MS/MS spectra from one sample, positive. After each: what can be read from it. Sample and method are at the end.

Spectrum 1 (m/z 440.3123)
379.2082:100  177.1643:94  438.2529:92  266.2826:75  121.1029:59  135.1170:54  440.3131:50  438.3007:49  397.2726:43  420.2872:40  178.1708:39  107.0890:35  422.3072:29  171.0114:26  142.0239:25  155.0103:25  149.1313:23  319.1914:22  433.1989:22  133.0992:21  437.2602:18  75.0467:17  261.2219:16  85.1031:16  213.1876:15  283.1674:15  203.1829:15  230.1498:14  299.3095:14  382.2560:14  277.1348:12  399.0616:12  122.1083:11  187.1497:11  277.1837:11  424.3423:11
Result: Low-mass fragments fit 149.1313 C11H17+, 135.1170 C10H15+. No confident formula. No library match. Eluted at 6.0 min.

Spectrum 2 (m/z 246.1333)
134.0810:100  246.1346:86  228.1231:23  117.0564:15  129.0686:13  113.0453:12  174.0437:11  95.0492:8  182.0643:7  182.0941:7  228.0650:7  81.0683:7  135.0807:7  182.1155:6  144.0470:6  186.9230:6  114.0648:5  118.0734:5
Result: C11H20NO5+; most likely C11H19NO5 as [M+H]+. No structure assigned. Eluted at 2.2 min.
Peak formulas, by exact mass: 246.1346 C11H20NO5+ precursor; 228.1231 C11H18NO4+ loss of H2O; 135.0807 C9H11O+; 134.0810 C5H12NO3+; 117.0564 C8H7N+•; 95.0492 C6H7O+

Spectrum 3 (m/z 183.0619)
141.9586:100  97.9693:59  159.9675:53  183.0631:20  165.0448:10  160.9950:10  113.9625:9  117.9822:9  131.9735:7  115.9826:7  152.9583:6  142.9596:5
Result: Reads as inorganic or metal-containing ion. Eluted at 1.2 min.

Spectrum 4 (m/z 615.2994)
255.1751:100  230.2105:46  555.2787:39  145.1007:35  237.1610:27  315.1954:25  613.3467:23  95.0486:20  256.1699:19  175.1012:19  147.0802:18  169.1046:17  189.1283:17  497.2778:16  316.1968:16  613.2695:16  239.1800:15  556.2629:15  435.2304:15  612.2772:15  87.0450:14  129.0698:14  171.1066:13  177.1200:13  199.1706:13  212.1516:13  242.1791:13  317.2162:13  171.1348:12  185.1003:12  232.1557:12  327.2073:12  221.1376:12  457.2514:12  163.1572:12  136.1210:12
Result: Ion formula probably C30H47O13+. Another ion of the same compound would help confirm this. Eluted at 5.3 min.

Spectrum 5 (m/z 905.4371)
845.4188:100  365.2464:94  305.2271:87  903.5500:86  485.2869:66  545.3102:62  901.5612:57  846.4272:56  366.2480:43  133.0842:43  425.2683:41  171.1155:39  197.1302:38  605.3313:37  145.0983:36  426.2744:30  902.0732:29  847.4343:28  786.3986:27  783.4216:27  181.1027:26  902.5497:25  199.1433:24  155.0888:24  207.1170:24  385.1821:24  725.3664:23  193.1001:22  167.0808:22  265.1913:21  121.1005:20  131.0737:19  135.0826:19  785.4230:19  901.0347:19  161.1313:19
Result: Low-mass fragments fit 161.1313 C12H17+, 121.1005 C9H13+. No confident formula. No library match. Eluted at 6.1 min.

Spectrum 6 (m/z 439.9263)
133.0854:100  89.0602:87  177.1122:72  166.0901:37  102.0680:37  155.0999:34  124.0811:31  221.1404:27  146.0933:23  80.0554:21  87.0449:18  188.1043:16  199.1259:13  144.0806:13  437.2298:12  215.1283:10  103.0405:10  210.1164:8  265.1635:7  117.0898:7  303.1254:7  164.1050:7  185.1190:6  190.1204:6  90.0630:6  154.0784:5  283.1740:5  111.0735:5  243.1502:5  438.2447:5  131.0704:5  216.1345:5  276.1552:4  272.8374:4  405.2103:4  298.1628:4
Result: Low-mass fragments fit 144.0806 C10H10N+, 89.0602 C4H9O2+. Often a marker: 89.0602 (polyethylene glycol unit); isomers are possible. No confident formula. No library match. Eluted at 3.8 min.

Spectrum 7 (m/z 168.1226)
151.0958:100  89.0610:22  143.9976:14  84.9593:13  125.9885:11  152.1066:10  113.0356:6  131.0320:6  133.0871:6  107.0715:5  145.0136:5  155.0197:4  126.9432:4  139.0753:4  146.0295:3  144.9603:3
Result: Ion formula probably C6H18NO4+. The call may need more than this one scan. Eluted at 1.0 min.
Ranked candidates for C6H14O4 [M+NH4]+: 0.49 Triethylene glycol, OCCOCCOCCO; 0.51 other
Peak formulas, by exact mass: 151.0958 C6H15O4+ loss of NH3

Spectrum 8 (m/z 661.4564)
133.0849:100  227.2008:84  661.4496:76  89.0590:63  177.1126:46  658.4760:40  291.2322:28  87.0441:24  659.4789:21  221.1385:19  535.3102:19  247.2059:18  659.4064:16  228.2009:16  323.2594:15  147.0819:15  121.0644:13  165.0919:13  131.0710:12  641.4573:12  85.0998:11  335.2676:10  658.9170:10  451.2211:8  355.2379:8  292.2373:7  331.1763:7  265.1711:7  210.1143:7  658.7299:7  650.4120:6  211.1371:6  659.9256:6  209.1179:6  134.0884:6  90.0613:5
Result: Low-mass fragments fit 131.0710 C6H11O3+, 89.0590 C4H9O2+, 87.0441 C4H7O2+. Often a marker: 89.0590 (polyethylene glycol unit); isomers are possible. No confident formula. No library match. Eluted at 6.4 min.

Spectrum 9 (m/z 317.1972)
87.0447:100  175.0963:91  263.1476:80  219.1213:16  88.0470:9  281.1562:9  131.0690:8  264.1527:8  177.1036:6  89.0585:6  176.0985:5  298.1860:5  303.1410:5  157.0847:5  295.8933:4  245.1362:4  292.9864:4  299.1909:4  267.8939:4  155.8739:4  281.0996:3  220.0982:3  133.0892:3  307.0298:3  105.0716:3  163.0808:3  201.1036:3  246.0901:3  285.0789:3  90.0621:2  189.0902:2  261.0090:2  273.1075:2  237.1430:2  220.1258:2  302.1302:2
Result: Low-mass fragments fit 89.0585 C4H9O2+, 87.0447 C4H7O2+. Tentative formulas, best first: C16H29O6+ (score 0.34, explains 53%). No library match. Eluted at 2.3 min.

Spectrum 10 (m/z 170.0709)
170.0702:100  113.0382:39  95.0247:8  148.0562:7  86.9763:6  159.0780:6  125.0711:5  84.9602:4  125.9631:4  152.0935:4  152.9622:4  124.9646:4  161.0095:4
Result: Low-mass fragments fit 113.0382 C9H5+. No confident formula. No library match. Eluted at 1.0 min.

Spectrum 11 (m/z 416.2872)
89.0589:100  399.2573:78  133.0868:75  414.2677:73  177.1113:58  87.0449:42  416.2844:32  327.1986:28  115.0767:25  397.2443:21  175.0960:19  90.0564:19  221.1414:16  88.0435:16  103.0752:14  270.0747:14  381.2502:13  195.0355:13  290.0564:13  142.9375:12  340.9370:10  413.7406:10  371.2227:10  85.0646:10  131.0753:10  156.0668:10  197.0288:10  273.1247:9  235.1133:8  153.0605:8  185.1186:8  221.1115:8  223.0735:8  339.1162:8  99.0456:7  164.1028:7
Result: Losses from the precursor: H2O + NH3 to 381.2502. Low-mass fragments fit 89.0589 C4H9O2+, 87.0449 C4H7O2+. Often a marker: 89.0589 (polyethylene glycol unit); isomers are possible. No confident formula. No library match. Eluted at 3.1 min.

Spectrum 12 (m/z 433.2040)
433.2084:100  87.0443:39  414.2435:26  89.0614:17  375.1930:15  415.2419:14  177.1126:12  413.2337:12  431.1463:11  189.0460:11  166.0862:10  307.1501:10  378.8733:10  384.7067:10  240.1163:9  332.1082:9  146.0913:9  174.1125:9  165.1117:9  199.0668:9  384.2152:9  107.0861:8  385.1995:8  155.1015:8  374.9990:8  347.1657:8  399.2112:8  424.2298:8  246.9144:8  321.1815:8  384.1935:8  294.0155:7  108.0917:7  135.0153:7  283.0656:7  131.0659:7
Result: Losses from the precursor: CH4S to 385.1995. Low-mass fragments fit 174.1125 C8H16NO3+, 146.0913 C5H12N3O2+, 107.0861 C8H11+, 87.0443 C4H7O2+. No confident formula. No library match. Eluted at 3.1 min.

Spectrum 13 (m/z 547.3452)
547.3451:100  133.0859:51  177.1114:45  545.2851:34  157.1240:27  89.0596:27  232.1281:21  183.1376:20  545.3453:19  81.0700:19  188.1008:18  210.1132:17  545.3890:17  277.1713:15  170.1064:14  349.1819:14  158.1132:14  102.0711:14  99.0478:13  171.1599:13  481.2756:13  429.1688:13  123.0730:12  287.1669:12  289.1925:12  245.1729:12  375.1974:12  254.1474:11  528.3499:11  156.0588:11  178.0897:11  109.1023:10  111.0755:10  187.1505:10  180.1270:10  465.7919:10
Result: Low-mass fragments fit 89.0596 C4H9O2+, 81.0700 C6H9+. Often a marker: 89.0596 (polyethylene glycol unit); isomers are possible. No confident formula. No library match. Eluted at 4.7 min.

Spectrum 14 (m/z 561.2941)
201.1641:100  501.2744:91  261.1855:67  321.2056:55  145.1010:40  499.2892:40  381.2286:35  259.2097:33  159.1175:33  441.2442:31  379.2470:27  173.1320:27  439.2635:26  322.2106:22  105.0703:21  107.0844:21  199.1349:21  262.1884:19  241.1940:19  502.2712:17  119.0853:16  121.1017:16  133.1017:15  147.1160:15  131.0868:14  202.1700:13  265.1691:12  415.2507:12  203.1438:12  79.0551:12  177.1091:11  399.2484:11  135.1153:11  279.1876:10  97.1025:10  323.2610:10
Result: Losses from the precursor: C2H4O2 to 501.2744, C6H12O6 to 381.2286. Low-mass fragments fit 173.1320 C13H17+, 147.1160 C11H15+, 145.1010 C11H13+, 121.1017 C9H13+, 119.0853 C9H11+, 105.0703 C8H9+, 79.0551 C6H7+. No confident formula. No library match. Eluted at 5.6 min.

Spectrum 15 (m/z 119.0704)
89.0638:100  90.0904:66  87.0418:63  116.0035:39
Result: C5H11O3+; most likely C5H10O3 as [M+H]+. No structure assigned. Eluted at 0.9 min.

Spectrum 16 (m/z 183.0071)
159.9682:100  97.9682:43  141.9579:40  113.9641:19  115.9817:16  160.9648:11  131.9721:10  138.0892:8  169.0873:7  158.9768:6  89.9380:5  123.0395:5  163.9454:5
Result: Reads as inorganic or metal-containing ion. Eluted at 0.7 min.

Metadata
Sample origin: Homo sapiens
Mass spectrometer: maXis impact HD
This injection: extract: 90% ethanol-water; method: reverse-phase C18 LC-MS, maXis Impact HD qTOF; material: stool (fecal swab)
Dataset: American Gut Phase 1 - Metabolomics
